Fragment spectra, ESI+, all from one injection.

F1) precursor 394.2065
216.0879 = 100 [C10H10N5O+ loss of C8H18O4]
300.1077 = 79 [C16H16N2O4+•]
86.0966 = 63 [C5H12N+]
394.2087 = 56 [C18H28N5O5+ (precursor)]
166.0600 = 47 [C7H8N3O2+]
120.0810 = 45 [C8H10N+]
392.2104 = 40
279.1398 = 35
240.0874 = 31 [C11H14NO5+ loss of C7H14N4]
136.0754 = 25 [C8H10NO+]
230.1037 = 24 [C11H12N5O+ loss of C7H16O4]
110.0715 = 21 [C5H8N3+]
116.0688 = 20
261.1549 = 20 [C10H21N4O4+ loss of C8H7NO]
237.1239 = 17 [C12H17N2O3+ loss of C6H11N3O2]
129.1022 = 15 [C6H13N2O+]
272.1149 = 15 [C15H16N2O3+•]
217.0898 = 15
226.1519 = 13 [C6H20N5O4+ loss of C12H8O]
392.1709 = 13
301.1127 = 12
245.1181 = 12 [C15H17O3+ loss of C3H11N5O2]
-> Likely formula C18H27N5O5 ([M+H]+, ion C18H28N5O5+). Elutes at 2.5 min.

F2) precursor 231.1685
86.0967 = 100 [C5H12N+ loss of C6H11NO3]
231.1694 = 80 [C11H23N2O3+ (precursor)]
118.0864 = 23 [C5H12NO2+ loss of C6H11NO]
81.0698 = 16 [C6H9+ loss of C5H14N2O3]
131.0867 = 11
218.0905 = 8
130.1049 = 8
156.1527 = 8
171.1058 = 7
142.0298 = 7
222.1301 = 7
156.0832 = 7
192.0890 = 7
217.1361 = 7
169.0858 = 6
153.0988 = 6
170.0622 = 6
171.0917 = 6
214.1329 = 6
160.0918 = 6
227.1063 = 6
165.0498 = 6
-> Best ion formula, uncertain: C11H23N2O3+. Likely class: Carboxylic acids and derivatives. Elutes at 2.5 min.
Candidates for C11H22N2O3 [M+H]+, with the chance of each: Leucylvaline, CC(C)CC(N)C(=O)NC(C(=O)O)C(C)C: 0.11; other: 0.89

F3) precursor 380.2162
86.0968 = 100 [C5H12N+]
120.0801 = 98 [C8H10N+]
380.2139 = 79 [C19H30N3O5+ (precursor)]
378.2026 = 64
136.0762 = 55 [C8H10NO+]
201.1228 = 55 [C9H17N2O3+ loss of C10H13NO2]
378.1685 = 51
261.1543 = 43
259.1652 = 43 [C12H23N2O4+ loss of C7H7NO]
114.0910 = 39 [C6H12NO+]
233.1643 = 35 [C14H21N2O+ loss of C5H9NO4]
244.1602 = 33
143.1177 = 32 [C7H15N2O+]
129.1017 = 29 [C6H13N2O+]
104.0525 = 26
235.1410 = 24
116.0711 = 23 [C5H10NO2+]
371.2051 = 23
127.0849 = 23
185.0933 = 21 [C11H11N3+•]
263.1367 = 20 [C14H19N2O3+ loss of C5H11NO2]
146.0947 = 19
-> Best ion formula, uncertain: C19H30N3O5+. This scan alone may not settle the call. Elutes at 2.4 min.
Candidates for C19H29N3O5 [M+H]+, with the chance of each: Leu-Phe-Thr, CC(C)CC(N)C(=O)NC(Cc1ccccc1)C(=O)NC(C(=O)O)C(C)O: 0.05; Phe-Ile-Thr, CCC(C)C(NC(=O)C(N)Cc1ccccc1)C(=O)NC(C(=O)O)C(C)O: 0.05; Phe-Leu-Thr, CC(C)CC(NC(=O)C(N)Cc1ccccc1)C(=O)NC(C(=O)O)C(C)O: 0.04; Ile-Phe-Thr, CCC(C)C(N)C(=O)NC(Cc1ccccc1)C(=O)NC(C(=O)O)C(C)O: 0.03; other: 0.83

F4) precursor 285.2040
244.1632 = 100
86.0966 = 70 [C5H12N+ loss of C7H13N5O2]
120.0806 = 48 [C8H10N+ loss of C4H15N5O2]
285.2012 = 48 [C12H25N6O2+ (precursor)]
129.1009 = 38 [C6H13N2O+ loss of C6H12N4O]
147.1103 = 38
185.1643 = 37 [C10H21N2O+ loss of C2H4N4O]
213.1603 = 34
130.0843 = 25
84.0793 = 19
199.1817 = 19
246.1535 = 18
127.0882 = 16
269.1376 = 15
211.1443 = 14
229.1518 = 14
183.1520 = 14
136.0754 = 13 [C8H10NO+ loss of C4H15N5O]
148.1189 = 13
226.1601 = 12
283.1341 = 12
95.0845 = 12 [C7H11+ loss of C5H14N6O2]
-> Best ion formula, uncertain: C12H25N6O2+. The call may need more than this one scan. Elutes at 2.4 min.
Candidates for C12H24N6O2 [M+H]+, with the chance of each: N=C(N)NCCCCNC(=O)C1CCCN1C(=O)CN (in silico): 0.14; other: 0.86

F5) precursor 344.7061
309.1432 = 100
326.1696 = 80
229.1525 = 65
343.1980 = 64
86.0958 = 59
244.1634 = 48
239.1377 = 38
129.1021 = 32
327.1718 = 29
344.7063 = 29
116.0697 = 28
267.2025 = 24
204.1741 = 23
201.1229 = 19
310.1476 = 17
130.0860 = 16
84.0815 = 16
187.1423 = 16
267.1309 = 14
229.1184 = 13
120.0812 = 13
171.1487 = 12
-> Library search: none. No confident formula. Small ions: 120.0812 C8H10N+, 116.0697 C5H10NO2+, 86.0958 C5H12N+, 84.0815 C5H10N+. Elutes at 2.4 min.

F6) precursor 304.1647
159.0915 = 100 [C10H11N2+ loss of C6H11NO3]
287.1388 = 92 [C16H19N2O3+ loss of NH3]
304.1653 = 86 [C16H22N3O3+ (precursor)]
86.0963 = 49 [C5H12N+]
132.0798 = 42 [C9H10N+ loss of C7H12N2O3]
188.0683 = 42
205.0954 = 36 [C11H13N2O2+ loss of C5H9NO]
144.0801 = 24 [C10H10N+ loss of C6H12N2O3]
116.0704 = 23 [C5H10NO2+ loss of C11H12N2O]
170.0610 = 18
130.0652 = 16 [C9H8N+ loss of C7H14N2O3]
288.1453 = 15 [C16H20N2O3+•]
147.1150 = 13
189.0735 = 12
185.1291 = 11 [C9H17N2O2+ loss of C7H5NO]
115.0548 = 11 [C9H7+ loss of C7H15N3O3]
146.0589 = 11 [C9H8NO+ loss of C7H14N2O2]
142.0650 = 10 [C10H8N+ loss of C6H14N2O3]
207.1088 = 10
129.1033 = 10
120.0795 = 10 [C8H10N+ loss of C8H12N2O3]
200.1381 = 9 [C9H18N3O2+ loss of C7H4O]
-> [M+H]+ of C16H21N3O3; a weak lead is tryptophylvaline, CC(C)C(NC(=O)C(N)Cc1c[nH]c2ccccc12)C(=O)O or something close to it. Likely class: Carboxylic acids and derivatives. Elutes at 2.4 min.
Candidates for C16H21N3O3 [M+H]+, with the chance of each: tryptophylvaline, CC(C)C(NC(=O)C(N)Cc1c[nH]c2ccccc12)C(=O)O: 0.54; Val-trp, CC(C)C(N)C(=O)NC(Cc1c[nH]c2ccccc12)C(=O)O: 0.11; other: 0.35

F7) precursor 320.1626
86.0964 = 100 [C5H12N+]
320.1633 = 79 [C13H26N3O4S+ (precursor)]
177.1019 = 47 [C10H13N2O+ loss of C3H13NO3S]
120.0789 = 42
166.0833 = 37
189.1237 = 32 [C8H17N2O3+ loss of C5H9NOS]
173.1279 = 30 [C8H17N2O2+ loss of C5H9NO2S]
132.1001 = 29
129.1004 = 28
116.0707 = 27 [C5H10NO2+]
104.0542 = 25
110.0713 = 23 [C5H8N3+]
143.1186 = 22 [C7H15N2O+ loss of C6H11NO3S]
318.2016 = 22
147.1131 = 21 [C6H15N2O2+ loss of C7H11NO2S]
223.1000 = 21 [C9H19O4S+ loss of C4H7N3]
84.0794 = 19 [C5H10N+]
300.1900 = 18
130.0866 = 17 [C6H12NO2+ loss of C7H14N2O2S]
173.0902 = 17
148.0959 = 17 [C6H14NO3+ loss of C7H12N2OS]
215.1221 = 16 [C10H19N2OS+ loss of C3H7NO3]
-> Likely formula C13H25N3O4S ([M+H]+, ion C13H26N3O4S+). This scan alone may not settle the call. Elutes at 2.5 min.

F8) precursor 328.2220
328.2217 = 100 [C16H30N3O4+ (precursor)]
215.1373 = 43 [C10H19N2O3+ loss of C6H11NO]
213.1583 = 20 [C11H21N2O2+ loss of C5H9NO2]
86.0971 = 13 [C5H12N+]
229.1540 = 11 [C11H21N2O3+ loss of C5H9NO]
211.1427 = 11 [C11H19N2O2+ loss of C5H11NO2]
136.0747 = 9 [C8H10NO+ loss of C8H20N2O3]
116.0702 = 8 [C5H10NO2+]
183.1495 = 5 [C10H19N2O+ loss of C6H11NO3]
216.1425 = 5
185.1645 = 3 [C10H21N2O+ loss of C6H9NO3]
197.1265 = 3 [C10H17N2O2+ loss of C6H13NO2]
169.1328 = 2 [C9H17N2O+ loss of C7H13NO3]
326.2054 = 2
214.1620 = 2
213.1253 = 2
143.1147 = 2
230.1573 = 2
129.1010 = 2
171.1123 = 1
311.1894 = 1
196.1315 = 1
-> [M+H]+ of C16H29N3O4; a weak lead is Ile-Pro-Val, CCC(C)C(N)C(=O)N1CCCC1C(=O)NC(C(=O)O)C(C)C or something close to it. Elutes at 2.4 min.
Candidates for C16H29N3O4 [M+H]+, with the chance of each: Ile-Pro-Val, CCC(C)C(N)C(=O)N1CCCC1C(=O)NC(C(=O)O)C(C)C: 0.14; Leu-Pro-Val, CC(C)CC(N)C(=O)N1CCCC1C(=O)NC(C(=O)O)C(C)C: 0.06; Leu-Val-Pro, CC(C)CC(N)C(=O)NC(C(=O)N1CCCC1C(=O)O)C(C)C: 0.03; other: 0.77

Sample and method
Species: Mus musculus
Acquired on: maXis
Preparation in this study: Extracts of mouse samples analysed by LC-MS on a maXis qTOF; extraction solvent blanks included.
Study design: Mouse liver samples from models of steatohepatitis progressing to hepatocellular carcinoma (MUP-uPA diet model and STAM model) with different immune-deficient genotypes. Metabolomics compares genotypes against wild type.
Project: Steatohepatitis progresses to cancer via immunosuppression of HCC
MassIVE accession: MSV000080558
